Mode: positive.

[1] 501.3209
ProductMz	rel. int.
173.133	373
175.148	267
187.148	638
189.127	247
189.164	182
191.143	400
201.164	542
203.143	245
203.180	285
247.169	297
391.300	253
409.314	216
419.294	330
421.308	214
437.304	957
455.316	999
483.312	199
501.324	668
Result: Losses from the precursor: H2O to 483.312, CH2O2 to 455.316, CH2O2 + H2O to 437.304. C30H45O6+; most likely C30H44O6 as [M+H]+. No structure assigned. Confidence 0.86. Retention 370 s.

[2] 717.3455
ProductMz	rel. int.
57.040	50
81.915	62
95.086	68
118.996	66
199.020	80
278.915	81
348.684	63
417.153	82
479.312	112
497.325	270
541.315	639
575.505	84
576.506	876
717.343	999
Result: Losses from the precursor: C6H8O6 to 541.315. Best ion formula, uncertain: C36H54NaO13+. Confidence 0.80. Retention 372 s.

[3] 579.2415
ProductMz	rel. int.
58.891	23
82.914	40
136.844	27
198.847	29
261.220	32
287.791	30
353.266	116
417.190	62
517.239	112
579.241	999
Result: Losses from the precursor: C6H10O5 to 417.190. Best ion formula, uncertain: C27H40NaO12+. Retention 352 s.

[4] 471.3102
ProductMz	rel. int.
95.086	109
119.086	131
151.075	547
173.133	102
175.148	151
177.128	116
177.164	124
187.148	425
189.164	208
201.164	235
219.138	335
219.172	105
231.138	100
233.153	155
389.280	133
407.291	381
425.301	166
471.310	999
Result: C29H43O5+; most likely C29H42O5 as [M+H]+. No structure assigned. Confidence 0.72. Retention 384 s.

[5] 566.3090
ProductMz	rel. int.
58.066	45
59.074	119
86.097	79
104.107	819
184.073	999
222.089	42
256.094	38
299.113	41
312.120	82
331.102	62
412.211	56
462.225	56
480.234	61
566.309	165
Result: Best ion formula, uncertain: C26H49NO10P+. Confidence 0.63. Retention 378 s.

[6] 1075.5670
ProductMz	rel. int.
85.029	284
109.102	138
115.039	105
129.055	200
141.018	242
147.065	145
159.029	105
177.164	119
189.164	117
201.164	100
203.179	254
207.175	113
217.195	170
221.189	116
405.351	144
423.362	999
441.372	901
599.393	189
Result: Likely CC1OC(OC2CC(C)(C)CC3C4=CCC5C6(C)CCC(OC7OC(C(=O)O)C(O)C(O)C7OC7OC(CO)C(O)C(O)C7OC7OCC(O)C(O)C7O)C(C)(CO)C6CCC5(C)C4(C)CCC23C)C(O)C(O)C1O or a close isomer (C53H86O22, [M+H]+). Confidence 0.83. Retention 387 s.

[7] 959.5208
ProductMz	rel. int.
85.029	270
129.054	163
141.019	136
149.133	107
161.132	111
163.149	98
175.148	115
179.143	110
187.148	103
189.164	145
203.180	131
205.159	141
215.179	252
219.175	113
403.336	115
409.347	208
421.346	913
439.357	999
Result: Tentatively soyasaponin A3, CC1OC(OC2C(OC3C(OC4CCC5(C)C(CCC6(C)C5CC=C5C7CC(C)(C)C(O)C(O)C7(C)CCC56C)C4(C)CO)OC(C(=O)O)C(O)C3O)OC(CO)C(O)C2O)C(O)C(O)C1O or a related isomer (C48H78O19, [M+H]+). Confidence 0.52. Retention 363 s.
Candidates for C48H78O19 [M+H]+, with the chance of each: CC1OC(OC2C(OC3C(OC4CCC5(C)C(CCC6(C)C5CC=C5C7CC(C)(CO)CC(O)C7(C)CCC56C)C4(C)CO)OC(C(=O)O)C(O)C3O)OC(CO)C(O)C2O)C(O)C(O)C1O: 0.20; soyasaponin A3, CC1OC(OC2C(OC3C(OC4CCC5(C)C(CCC6(C)C5CC=C5C7CC(C)(C)C(O)C(O)C7(C)CCC56C)C4(C)CO)OC(C(=O)O)C(O)C3O)OC(CO)C(O)C2O)C(O)C(O)C1O: 0.10; not listed: 0.70

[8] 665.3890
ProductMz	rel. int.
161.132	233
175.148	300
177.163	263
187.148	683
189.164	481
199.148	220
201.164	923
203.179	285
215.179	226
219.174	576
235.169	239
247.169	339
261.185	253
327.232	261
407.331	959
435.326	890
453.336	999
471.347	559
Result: Tentatively CC1(C)CCC2(C(=O)O)CCC3(C)C(=CCC4C5(C)CC(O)C(OC6OC(C(=O)O)C(O)C(O)C6O)C(C)(CO)C5CCC43C)C2C1 or a related isomer (C36H56O11, [M+H]+). Confidence 0.52. Retention 386 s.

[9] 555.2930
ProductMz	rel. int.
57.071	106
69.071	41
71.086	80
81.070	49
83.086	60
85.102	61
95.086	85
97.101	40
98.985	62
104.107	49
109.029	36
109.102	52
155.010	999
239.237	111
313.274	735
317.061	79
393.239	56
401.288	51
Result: Probably LPI 16:0, C25H49O12P, as [M+H-H2O]+. Confidence 0.72. Retention 368 s.

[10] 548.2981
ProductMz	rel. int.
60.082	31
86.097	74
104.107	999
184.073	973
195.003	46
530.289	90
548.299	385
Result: By mass alone: 104.107 C5H14NO+, 86.097 C5H12N+. Candidate ion formulas, none certain: C28H42N3O8+ (88% of fragment height). Retention 389 s.

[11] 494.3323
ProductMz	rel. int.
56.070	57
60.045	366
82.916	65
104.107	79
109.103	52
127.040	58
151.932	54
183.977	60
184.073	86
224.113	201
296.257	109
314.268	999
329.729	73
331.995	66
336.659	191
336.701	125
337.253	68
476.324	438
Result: Losses from the precursor: H2O to 476.324, C6H12O6 to 314.268. C24H48NO9+; most likely C24H47NO9 as [M+H]+. No structure assigned. This scan alone may not settle the call. Confidence 0.88. Retention 357 s.

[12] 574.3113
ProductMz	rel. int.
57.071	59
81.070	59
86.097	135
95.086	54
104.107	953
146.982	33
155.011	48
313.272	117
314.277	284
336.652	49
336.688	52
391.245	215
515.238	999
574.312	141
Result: Losses from the precursor: C3H9N to 515.238. A weak lead: LPC 18:2;O2, C26H50NO9P, [M+Na]+. Confidence 0.76. Retention 380 s.

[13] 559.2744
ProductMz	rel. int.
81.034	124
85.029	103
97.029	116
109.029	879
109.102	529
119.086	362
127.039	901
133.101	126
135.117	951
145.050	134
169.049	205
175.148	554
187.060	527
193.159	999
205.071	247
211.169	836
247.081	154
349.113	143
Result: C27H43O12+; most likely C27H42O12 as [M+H]+. No structure assigned. Confidence 0.80. Retention 356 s.

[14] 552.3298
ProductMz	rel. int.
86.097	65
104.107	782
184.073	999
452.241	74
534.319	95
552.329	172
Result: A weak lead: LPC 18:2;O2, C26H50NO9P, [M+H]+. Confidence 0.91. Retention 375 s.

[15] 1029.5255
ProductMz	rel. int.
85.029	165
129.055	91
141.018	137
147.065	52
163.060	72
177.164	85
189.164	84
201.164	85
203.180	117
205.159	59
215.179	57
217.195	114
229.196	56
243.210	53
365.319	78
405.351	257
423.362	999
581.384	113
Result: Likely Pisumsaponin I, CC1OC(OC2C(OC3C(OC4CCC5(C)C(CCC6(C)C5CC=C5C7CC(C)(C)CC(OC(=O)CC(=O)O)C7(C)CCC56C)C4(C)CO)OC(C(=O)O)C(O)C3O)OC(CO)C(O)C2O)C(O)C(O)C1O or a close isomer (C51H80O21, [M+H]+). Likely class: Prenol lipids. Confidence 0.84. Retention 387 s.
Candidates for C51H80O21 [M+H]+, with the chance of each: Pisumsaponin I, CC1OC(OC2C(OC3C(OC4CCC5(C)C(CCC6(C)C5CC=C5C7CC(C)(C)CC(OC(=O)CC(=O)O)C7(C)CCC56C)C4(C)CO)OC(C(=O)O)C(O)C3O)OC(CO)C(O)C2O)C(O)C(O)C1O: 0.08; 3-(4'O-Malonyl)Rha(1-2)Gal(1-2)GluA-Soyasaponenol B( NMR), CC1OC(OC2C(OC3C(OC4CCC5(C)C(CCC6(C)C5CC=C5C7CC(C)(C)CC(O)C7(C)CCC56C)C4(C)CO)OC(C(=O)O)C(O)C3O)OC(CO)C(O)C2O)C(O)C(O)C1OC(=O)CC(=O)O: 0.06; not listed: 0.86

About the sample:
Sample origin: Medicago lupulina
MS platform: Orbitrap Fusion
Setting: botanical garden, adult live plants
Data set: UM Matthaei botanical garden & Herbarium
